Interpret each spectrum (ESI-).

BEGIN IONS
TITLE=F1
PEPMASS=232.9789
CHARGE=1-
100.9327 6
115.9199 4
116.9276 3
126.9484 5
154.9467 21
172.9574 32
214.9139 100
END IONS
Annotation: Reads as inorganic or metal-containing ion. Estimated probability 0.80. The spectrum may be mixed. Observed at 647 s. Collision energy 30.

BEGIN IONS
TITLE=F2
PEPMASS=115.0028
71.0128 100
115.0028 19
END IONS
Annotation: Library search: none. Formula: undetermined. Precursor loses CO2 to 71.0128. Observed at 647 s. Collision energy 30.

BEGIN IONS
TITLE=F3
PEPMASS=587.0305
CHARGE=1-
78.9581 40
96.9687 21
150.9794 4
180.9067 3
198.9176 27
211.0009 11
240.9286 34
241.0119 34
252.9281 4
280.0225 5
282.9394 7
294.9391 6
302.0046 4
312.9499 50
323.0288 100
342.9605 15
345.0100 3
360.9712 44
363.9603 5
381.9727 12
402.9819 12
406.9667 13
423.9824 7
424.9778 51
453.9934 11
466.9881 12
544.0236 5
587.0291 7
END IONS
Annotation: [M+Na-2H]- of C15H24N2O17P2; probably Uridine diphosphate glucose, O=c1nc(O)ccn1C1OC(COP(=O)(O)OP(=O)(O)OC2OC(CO)C(O)C(O)C2O)C(O)C1O or a near isomer. Class: Pyrimidine nucleotides. This ion alone may not settle the call. Estimated probability 0.83. Observed at 650 s. Collision energy 30.
Fragment ions: 78.9581: O3P- | 96.9687: H2O4P- | 252.9281: C3H4NaO8P2- | 282.9394: C6H5O9P2- | 381.9727: C10H10NO11P2- | 423.9824: C12H12NO12P2- | 453.9934: C13H14NO13P2- | 466.9881: C13H13N2O13P2- | 544.0236: C14H21NNaO16P2- loss of HNCO | 587.0291: C15H22N2NaO17P2- precursor

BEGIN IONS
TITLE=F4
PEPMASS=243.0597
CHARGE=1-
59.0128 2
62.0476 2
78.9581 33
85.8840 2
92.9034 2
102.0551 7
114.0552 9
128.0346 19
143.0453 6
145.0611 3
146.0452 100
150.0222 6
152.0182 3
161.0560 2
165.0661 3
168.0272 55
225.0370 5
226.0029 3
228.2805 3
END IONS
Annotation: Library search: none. Formula: undetermined. Precursor loses C2H5NO2 to 168.0272. Observed at 651 s. Collision energy 30.

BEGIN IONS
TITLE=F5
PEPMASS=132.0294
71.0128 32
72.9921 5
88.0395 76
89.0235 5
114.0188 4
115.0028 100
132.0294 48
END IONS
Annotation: [M-H]- of C4H7NO4; a weak lead is Aspartic acid, NC(CC(=O)O)C(=O)O or something close to it. Estimated probability 0.59. Observed at 651 s. Collision energy 30.
Fragment ions: 71.0128: C3H3O2- loss of CH3NO2 | 72.9921: C2HO3- loss of C2H5NO | 88.0395: C3H6NO2- loss of CO2 | 89.0235: C3H5O3- loss of HNCO | 114.0188: C4H4NO3- loss of H2O | 115.0028: C4H3O4- loss of NH3 | 132.0294: C4H6NO4- precursor
Ranked candidates for C4H7NO4 [M-H]-: Aspartic acid, NC(CC(=O)O)C(=O)O, p=0.48 | 4-amino-2-hydroxy-4-oxobutanoic acid, NC(=O)CC(O)C(=O)O, p=0.09 | not listed, p=0.43

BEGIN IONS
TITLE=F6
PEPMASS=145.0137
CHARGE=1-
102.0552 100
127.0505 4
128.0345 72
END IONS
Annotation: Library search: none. Formula: undetermined. The spectrum may be mixed. Observed at 653 s. Collision energy 30.

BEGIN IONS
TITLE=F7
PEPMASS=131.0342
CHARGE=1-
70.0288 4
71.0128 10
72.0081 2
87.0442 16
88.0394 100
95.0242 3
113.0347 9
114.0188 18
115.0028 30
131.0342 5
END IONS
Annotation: The ion is C5H7O4-. Some main peaks are unassigned, so the spectrum may be mixed. The spectrum may be mixed. Observed at 654 s. Collision energy 30.

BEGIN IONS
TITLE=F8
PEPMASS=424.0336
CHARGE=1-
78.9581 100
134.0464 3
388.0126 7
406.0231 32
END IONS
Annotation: Ion C11H15N5O9PS-, likely [M-H]- of C11H16N5O9PS; structure open. Estimated probability 0.73. Observed at 654 s. Collision energy 30.
Fragment ions: 78.9581: O3P- | 388.0126: C11H11N5O7PS- loss of 2 H2O | 406.0231: C11H13N5O8PS- loss of H2O
Ranked candidates for C11H16N5O9PS [M-H]-: Nc1ncnc2c1ncn2C1OC(COP(=O)(O)CS(=O)(=O)O)C(O)C1O, p=0.21 | Nc1ncnc2c1ncn2C1OC(COS(=O)(=O)CP(=O)(O)O)C(O)C1O (in silico), p=0.03 | not listed, p=0.76

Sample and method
Source: Mus musculus
MS platform: Thermo Q Exactive HF-X Orbitrap
Material: Liver
Extract: acetonitrile/methanol/water 4/4/2
Genotype: hepatic Pptc7 knockout
Treatment: fasting 18 h
Method: HILIC negative mode
Run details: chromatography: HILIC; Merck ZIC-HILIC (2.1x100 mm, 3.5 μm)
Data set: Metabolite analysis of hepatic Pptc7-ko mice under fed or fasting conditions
